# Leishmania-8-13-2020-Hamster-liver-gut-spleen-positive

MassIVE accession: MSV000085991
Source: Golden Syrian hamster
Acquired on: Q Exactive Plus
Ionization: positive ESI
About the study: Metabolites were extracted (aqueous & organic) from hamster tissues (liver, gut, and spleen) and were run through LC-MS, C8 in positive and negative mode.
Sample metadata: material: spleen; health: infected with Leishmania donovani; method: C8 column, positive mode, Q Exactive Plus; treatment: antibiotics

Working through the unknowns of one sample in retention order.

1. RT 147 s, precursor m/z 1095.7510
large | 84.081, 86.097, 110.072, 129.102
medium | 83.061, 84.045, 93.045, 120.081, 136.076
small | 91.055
Low-mass fragments fit 120.081 C8H10N+, 93.045 C5H5N2+, 91.055 C7H7+, 86.097 C5H12N+, 84.081 C5H10N+, 84.045 C4H6NO+, 83.061 C4H7N2+. Commonly read as 120.081 (phenylalanine immonium), 86.097 (leucine or isoleucine immonium), 84.081 (lysine or pipecolate immonium), though other structures fit.

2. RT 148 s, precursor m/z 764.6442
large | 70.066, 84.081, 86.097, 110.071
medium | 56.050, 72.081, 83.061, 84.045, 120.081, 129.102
Low-mass fragments fit 120.081 C8H10N+, 110.071 C5H8N3+, 86.097 C5H12N+, 84.081 C5H10N+, 84.045 C4H6NO+, 83.061 C4H7N2+, 72.081 C4H10N+, 70.066 C4H8N+, 56.050 C3H6N+. Commonly read as 120.081 (phenylalanine immonium), 110.071 (histidine immonium), 86.097 (leucine or isoleucine immonium), though other structures fit.

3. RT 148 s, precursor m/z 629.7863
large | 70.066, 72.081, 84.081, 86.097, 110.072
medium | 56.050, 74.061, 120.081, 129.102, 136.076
Low-mass fragments fit 120.081 C8H10N+, 86.097 C5H12N+, 84.081 C5H10N+, 74.061 C3H8NO+, 72.081 C4H10N+, 70.066 C4H8N+, 56.050 C3H6N+. Commonly read as 120.081 (phenylalanine immonium), 84.081 (lysine or pipecolate immonium), 70.066 (proline immonium), though other structures fit.

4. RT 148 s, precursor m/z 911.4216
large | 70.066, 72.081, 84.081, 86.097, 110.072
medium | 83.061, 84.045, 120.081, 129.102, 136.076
Low-mass fragments fit 120.081 C8H10N+, 86.097 C5H12N+, 84.081 C5H10N+, 84.045 C4H6NO+, 83.061 C4H7N2+, 72.081 C4H10N+, 70.066 C4H8N+. Commonly read as 120.081 (phenylalanine immonium), 86.097 (leucine or isoleucine immonium), 84.081 (lysine or pipecolate immonium), though other structures fit.

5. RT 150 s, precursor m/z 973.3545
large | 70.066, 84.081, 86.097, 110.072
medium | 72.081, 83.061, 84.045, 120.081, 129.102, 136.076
Low-mass fragments fit 120.081 C8H10N+, 86.097 C5H12N+, 84.081 C5H10N+, 84.045 C4H6NO+, 83.061 C4H7N2+, 72.081 C4H10N+, 70.066 C4H8N+. Commonly read as 120.081 (phenylalanine immonium), 86.097 (leucine or isoleucine immonium), 84.081 (lysine or pipecolate immonium), though other structures fit.

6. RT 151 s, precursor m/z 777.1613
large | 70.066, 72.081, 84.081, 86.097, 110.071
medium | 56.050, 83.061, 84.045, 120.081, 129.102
Low-mass fragments fit 120.081 C8H10N+, 110.071 C5H8N3+, 86.097 C5H12N+, 84.081 C5H10N+, 84.045 C4H6NO+, 83.061 C4H7N2+, 72.081 C4H10N+, 70.066 C4H8N+, 56.050 C3H6N+. Commonly read as 120.081 (phenylalanine immonium), 110.071 (histidine immonium), 86.097 (leucine or isoleucine immonium), though other structures fit.

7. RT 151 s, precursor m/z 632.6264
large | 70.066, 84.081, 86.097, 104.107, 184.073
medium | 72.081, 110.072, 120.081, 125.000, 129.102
Low-mass fragments fit 120.081 C8H10N+, 104.107 C5H14NO+, 86.097 C5H12N+, 84.081 C5H10N+, 72.081 C4H10N+, 70.066 C4H8N+. Commonly read as 120.081 (phenylalanine immonium), 104.107 (choline), 84.081 (lysine or pipecolate immonium), though other structures fit.

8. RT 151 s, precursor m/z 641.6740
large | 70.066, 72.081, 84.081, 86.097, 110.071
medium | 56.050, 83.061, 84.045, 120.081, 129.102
Low-mass fragments fit 120.081 C8H10N+, 86.097 C5H12N+, 84.081 C5H10N+, 84.045 C4H6NO+, 83.061 C4H7N2+, 72.081 C4H10N+, 70.066 C4H8N+, 56.050 C3H6N+. Commonly read as 120.081 (phenylalanine immonium), 86.097 (leucine or isoleucine immonium), 84.081 (lysine or pipecolate immonium), though other structures fit.

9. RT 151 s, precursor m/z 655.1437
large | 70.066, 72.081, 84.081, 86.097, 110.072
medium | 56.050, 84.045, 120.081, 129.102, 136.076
Low-mass fragments fit 120.081 C8H10N+, 86.097 C5H12N+, 84.081 C5H10N+, 84.045 C4H6NO+, 72.081 C4H10N+, 70.066 C4H8N+, 56.050 C3H6N+. Commonly read as 120.081 (phenylalanine immonium), 84.081 (lysine or pipecolate immonium), 84.045 (glutamate or glutamine fragment), though other structures fit.

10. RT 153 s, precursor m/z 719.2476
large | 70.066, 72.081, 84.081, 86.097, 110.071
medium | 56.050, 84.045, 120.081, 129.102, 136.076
Low-mass fragments fit 120.081 C8H10N+, 86.097 C5H12N+, 84.081 C5H10N+, 84.045 C4H6NO+, 72.081 C4H10N+, 70.066 C4H8N+, 56.050 C3H6N+. Commonly read as 120.081 (phenylalanine immonium), 84.081 (lysine or pipecolate immonium), 84.045 (glutamate or glutamine fragment), though other structures fit.

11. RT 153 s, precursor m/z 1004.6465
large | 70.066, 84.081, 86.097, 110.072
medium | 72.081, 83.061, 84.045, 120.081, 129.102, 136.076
Low-mass fragments fit 120.081 C8H10N+, 86.097 C5H12N+, 84.081 C5H10N+, 84.045 C4H6NO+, 83.061 C4H7N2+, 72.081 C4H10N+, 70.066 C4H8N+. Commonly read as 120.081 (phenylalanine immonium), 84.081 (lysine or pipecolate immonium), 84.045 (glutamate or glutamine fragment), though other structures fit.

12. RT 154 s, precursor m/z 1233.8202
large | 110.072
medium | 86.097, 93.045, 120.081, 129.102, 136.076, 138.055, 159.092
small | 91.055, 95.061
Low-mass fragments fit 159.092 C10H11N2+, 120.081 C8H10N+, 95.061 C5H7N2+, 93.045 C5H5N2+, 91.055 C7H7+, 86.097 C5H12N+. Commonly read as 120.081 (phenylalanine immonium), 86.097 (leucine or isoleucine immonium), though other structures fit.

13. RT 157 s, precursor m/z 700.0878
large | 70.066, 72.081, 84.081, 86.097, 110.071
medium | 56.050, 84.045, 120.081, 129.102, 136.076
Low-mass fragments fit 120.081 C8H10N+, 110.071 C5H8N3+, 86.097 C5H12N+, 84.081 C5H10N+, 84.045 C4H6NO+, 72.081 C4H10N+, 70.066 C4H8N+, 56.050 C3H6N+. Commonly read as 120.081 (phenylalanine immonium), 110.071 (histidine immonium), 84.081 (lysine or pipecolate immonium), though other structures fit.

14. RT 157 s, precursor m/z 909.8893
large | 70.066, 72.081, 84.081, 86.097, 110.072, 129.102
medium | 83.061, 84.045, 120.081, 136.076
Low-mass fragments fit 120.081 C8H10N+, 86.097 C5H12N+, 84.081 C5H10N+, 84.045 C4H6NO+, 83.061 C4H7N2+, 72.081 C4H10N+, 70.066 C4H8N+. Commonly read as 120.081 (phenylalanine immonium), 84.081 (lysine or pipecolate immonium), 84.045 (glutamate or glutamine fragment), though other structures fit.

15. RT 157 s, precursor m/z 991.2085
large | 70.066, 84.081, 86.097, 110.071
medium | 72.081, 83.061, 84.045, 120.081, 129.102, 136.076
Low-mass fragments fit 120.081 C8H10N+, 110.071 C5H8N3+, 86.097 C5H12N+, 84.081 C5H10N+, 84.045 C4H6NO+, 83.061 C4H7N2+, 72.081 C4H10N+, 70.066 C4H8N+. Commonly read as 120.081 (phenylalanine immonium), 110.071 (histidine immonium), 84.081 (lysine or pipecolate immonium), though other structures fit.

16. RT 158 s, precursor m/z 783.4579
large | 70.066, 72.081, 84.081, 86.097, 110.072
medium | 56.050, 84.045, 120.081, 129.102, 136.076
Low-mass fragments fit 120.081 C8H10N+, 86.097 C5H12N+, 84.081 C5H10N+, 84.045 C4H6NO+, 72.081 C4H10N+, 70.066 C4H8N+, 56.050 C3H6N+. Commonly read as 120.081 (phenylalanine immonium), 84.081 (lysine or pipecolate immonium), 84.045 (glutamate or glutamine fragment), though other structures fit.

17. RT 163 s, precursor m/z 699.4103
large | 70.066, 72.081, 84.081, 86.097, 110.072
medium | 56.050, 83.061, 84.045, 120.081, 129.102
Low-mass fragments fit 120.081 C8H10N+, 86.097 C5H12N+, 84.081 C5H10N+, 84.045 C4H6NO+, 83.061 C4H7N2+, 72.081 C4H10N+, 70.066 C4H8N+, 56.050 C3H6N+. Commonly read as 120.081 (phenylalanine immonium), 84.081 (lysine or pipecolate immonium), 84.045 (glutamate or glutamine fragment), though other structures fit.

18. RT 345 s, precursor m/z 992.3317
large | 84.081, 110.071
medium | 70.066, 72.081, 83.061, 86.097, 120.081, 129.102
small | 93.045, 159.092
Low-mass fragments fit 159.092 C10H11N2+, 120.081 C8H10N+, 93.045 C5H5N2+, 86.097 C5H12N+, 84.081 C5H10N+, 83.061 C4H7N2+, 72.081 C4H10N+, 70.066 C4H8N+. Commonly read as 120.081 (phenylalanine immonium), 86.097 (leucine or isoleucine immonium), 84.081 (lysine or pipecolate immonium), though other structures fit.

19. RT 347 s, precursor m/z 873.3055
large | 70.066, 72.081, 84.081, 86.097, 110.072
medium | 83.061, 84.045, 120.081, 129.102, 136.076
Low-mass fragments fit 120.081 C8H10N+, 86.097 C5H12N+, 84.081 C5H10N+, 84.045 C4H6NO+, 83.061 C4H7N2+, 72.081 C4H10N+, 70.066 C4H8N+. Commonly read as 120.081 (phenylalanine immonium), 84.081 (lysine or pipecolate immonium), 84.045 (glutamate or glutamine fragment), though other structures fit.

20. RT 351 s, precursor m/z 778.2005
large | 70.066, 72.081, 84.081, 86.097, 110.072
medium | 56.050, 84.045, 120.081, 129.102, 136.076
Low-mass fragments fit 120.081 C8H10N+, 86.097 C5H12N+, 84.081 C5H10N+, 84.045 C4H6NO+, 72.081 C4H10N+, 70.066 C4H8N+, 56.050 C3H6N+. Commonly read as 120.081 (phenylalanine immonium), 84.081 (lysine or pipecolate immonium), 84.045 (glutamate or glutamine fragment), though other structures fit.

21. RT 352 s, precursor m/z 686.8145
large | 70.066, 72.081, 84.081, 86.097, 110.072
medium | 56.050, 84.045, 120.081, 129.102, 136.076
Low-mass fragments fit 120.081 C8H10N+, 86.097 C5H12N+, 84.081 C5H10N+, 84.045 C4H6NO+, 72.081 C4H10N+, 70.066 C4H8N+, 56.050 C3H6N+. Commonly read as 120.081 (phenylalanine immonium), 86.097 (leucine or isoleucine immonium), 84.081 (lysine or pipecolate immonium), though other structures fit.

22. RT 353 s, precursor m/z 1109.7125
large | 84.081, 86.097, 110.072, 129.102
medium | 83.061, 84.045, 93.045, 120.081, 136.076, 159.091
Low-mass fragments fit 159.091 C10H11N2+, 120.081 C8H10N+, 93.045 C5H5N2+, 86.097 C5H12N+, 84.081 C5H10N+, 84.045 C4H6NO+, 83.061 C4H7N2+. Commonly read as 120.081 (phenylalanine immonium), 84.081 (lysine or pipecolate immonium), 84.045 (glutamate or glutamine fragment), though other structures fit.

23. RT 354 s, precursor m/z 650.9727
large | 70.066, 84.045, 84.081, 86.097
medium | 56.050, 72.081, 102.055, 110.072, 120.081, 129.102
Low-mass fragments fit 120.081 C8H10N+, 102.055 C4H8NO2+, 86.097 C5H12N+, 84.081 C5H10N+, 84.045 C4H6NO+, 72.081 C4H10N+, 70.066 C4H8N+, 56.050 C3H6N+. Commonly read as 120.081 (phenylalanine immonium), 84.081 (lysine or pipecolate immonium), 84.045 (glutamate or glutamine fragment), though other structures fit.

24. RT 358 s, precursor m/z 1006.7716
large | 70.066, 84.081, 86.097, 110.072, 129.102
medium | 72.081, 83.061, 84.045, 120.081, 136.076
Low-mass fragments fit 120.081 C8H10N+, 86.097 C5H12N+, 84.081 C5H10N+, 84.045 C4H6NO+, 83.061 C4H7N2+, 72.081 C4H10N+, 70.066 C4H8N+. Commonly read as 120.081 (phenylalanine immonium), 86.097 (leucine or isoleucine immonium), 84.081 (lysine or pipecolate immonium), though other structures fit.

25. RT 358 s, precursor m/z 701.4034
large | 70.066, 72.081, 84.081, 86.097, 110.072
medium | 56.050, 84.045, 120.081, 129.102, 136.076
Low-mass fragments fit 120.081 C8H10N+, 86.097 C5H12N+, 84.081 C5H10N+, 84.045 C4H6NO+, 72.081 C4H10N+, 70.066 C4H8N+, 56.050 C3H6N+. Commonly read as 120.081 (phenylalanine immonium), 86.097 (leucine or isoleucine immonium), 84.081 (lysine or pipecolate immonium), though other structures fit.

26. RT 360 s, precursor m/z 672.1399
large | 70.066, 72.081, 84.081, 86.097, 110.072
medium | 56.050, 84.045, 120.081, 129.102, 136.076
Low-mass fragments fit 120.081 C8H10N+, 86.097 C5H12N+, 84.081 C5H10N+, 84.045 C4H6NO+, 72.081 C4H10N+, 70.066 C4H8N+, 56.050 C3H6N+. Commonly read as 120.081 (phenylalanine immonium), 86.097 (leucine or isoleucine immonium), 84.081 (lysine or pipecolate immonium), though other structures fit.

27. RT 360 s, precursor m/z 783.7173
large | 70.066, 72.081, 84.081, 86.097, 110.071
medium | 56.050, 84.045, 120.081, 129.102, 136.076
Low-mass fragments fit 120.081 C8H10N+, 110.071 C5H8N3+, 86.097 C5H12N+, 84.081 C5H10N+, 84.045 C4H6NO+, 72.081 C4H10N+, 70.066 C4H8N+, 56.050 C3H6N+. Commonly read as 120.081 (phenylalanine immonium), 110.071 (histidine immonium), 86.097 (leucine or isoleucine immonium), though other structures fit.

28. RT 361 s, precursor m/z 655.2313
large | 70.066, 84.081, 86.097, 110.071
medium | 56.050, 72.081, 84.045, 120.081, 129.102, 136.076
Low-mass fragments fit 120.081 C8H10N+, 86.097 C5H12N+, 84.081 C5H10N+, 84.045 C4H6NO+, 72.081 C4H10N+, 70.066 C4H8N+, 56.050 C3H6N+. Commonly read as 120.081 (phenylalanine immonium), 86.097 (leucine or isoleucine immonium), 84.081 (lysine or pipecolate immonium), though other structures fit.

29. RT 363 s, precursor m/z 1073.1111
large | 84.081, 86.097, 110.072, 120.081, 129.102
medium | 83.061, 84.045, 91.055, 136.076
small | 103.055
Low-mass fragments fit 120.081 C8H10N+, 103.055 C8H7+, 91.055 C7H7+, 86.097 C5H12N+, 84.081 C5H10N+, 84.045 C4H6NO+, 83.061 C4H7N2+. Commonly read as 120.081 (phenylalanine immonium), 86.097 (leucine or isoleucine immonium), 84.081 (lysine or pipecolate immonium), though other structures fit.

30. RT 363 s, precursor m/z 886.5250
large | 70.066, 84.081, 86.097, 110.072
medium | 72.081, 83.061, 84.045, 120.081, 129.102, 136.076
Low-mass fragments fit 120.081 C8H10N+, 86.097 C5H12N+, 84.081 C5H10N+, 84.045 C4H6NO+, 83.061 C4H7N2+, 72.081 C4H10N+, 70.066 C4H8N+. Commonly read as 120.081 (phenylalanine immonium), 86.097 (leucine or isoleucine immonium), 84.081 (lysine or pipecolate immonium), though other structures fit.

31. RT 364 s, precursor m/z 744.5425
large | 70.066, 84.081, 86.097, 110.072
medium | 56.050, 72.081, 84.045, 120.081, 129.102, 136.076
Low-mass fragments fit 120.081 C8H10N+, 86.097 C5H12N+, 84.081 C5H10N+, 84.045 C4H6NO+, 72.081 C4H10N+, 70.066 C4H8N+, 56.050 C3H6N+. Commonly read as 120.081 (phenylalanine immonium), 86.097 (leucine or isoleucine immonium), 84.081 (lysine or pipecolate immonium), though other structures fit.

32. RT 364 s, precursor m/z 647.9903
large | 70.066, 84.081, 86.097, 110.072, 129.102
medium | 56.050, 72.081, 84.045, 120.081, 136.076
Low-mass fragments fit 120.081 C8H10N+, 86.097 C5H12N+, 84.081 C5H10N+, 84.045 C4H6NO+, 72.081 C4H10N+, 70.066 C4H8N+, 56.050 C3H6N+. Commonly read as 120.081 (phenylalanine immonium), 86.097 (leucine or isoleucine immonium), 84.081 (lysine or pipecolate immonium), though other structures fit.

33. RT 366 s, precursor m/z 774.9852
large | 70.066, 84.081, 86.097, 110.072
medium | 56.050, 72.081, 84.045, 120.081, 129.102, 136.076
Low-mass fragments fit 120.081 C8H10N+, 86.097 C5H12N+, 84.081 C5H10N+, 84.045 C4H6NO+, 72.081 C4H10N+, 70.066 C4H8N+, 56.050 C3H6N+. Commonly read as 120.081 (phenylalanine immonium), 86.097 (leucine or isoleucine immonium), 84.081 (lysine or pipecolate immonium), though other structures fit.

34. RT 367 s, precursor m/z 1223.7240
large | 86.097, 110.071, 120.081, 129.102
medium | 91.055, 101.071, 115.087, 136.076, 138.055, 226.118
Low-mass fragments fit 120.081 C8H10N+, 115.087 C5H11N2O+, 110.071 C5H8N3+, 101.071 C4H9N2O+, 91.055 C7H7+, 86.097 C5H12N+. Commonly read as 120.081 (phenylalanine immonium), 110.071 (histidine immonium), 91.055 (benzyl or tropylium), though other structures fit.

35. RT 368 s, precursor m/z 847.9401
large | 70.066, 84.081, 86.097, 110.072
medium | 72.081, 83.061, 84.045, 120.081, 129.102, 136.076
Low-mass fragments fit 120.081 C8H10N+, 86.097 C5H12N+, 84.081 C5H10N+, 84.045 C4H6NO+, 83.061 C4H7N2+, 72.081 C4H10N+, 70.066 C4H8N+. Commonly read as 120.081 (phenylalanine immonium), 86.097 (leucine or isoleucine immonium), 84.081 (lysine or pipecolate immonium), though other structures fit.

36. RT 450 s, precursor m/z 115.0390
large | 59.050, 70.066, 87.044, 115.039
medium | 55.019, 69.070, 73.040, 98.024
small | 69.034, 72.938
Neutral losses: CO to 87.044, C2H4O2 to 55.019. Low-mass fragments fit 87.044 C4H7O2+, 73.040 C2H5N2O+, 69.034 C4H5O+, 59.050 C3H7O+, 55.019 C3H3O+.
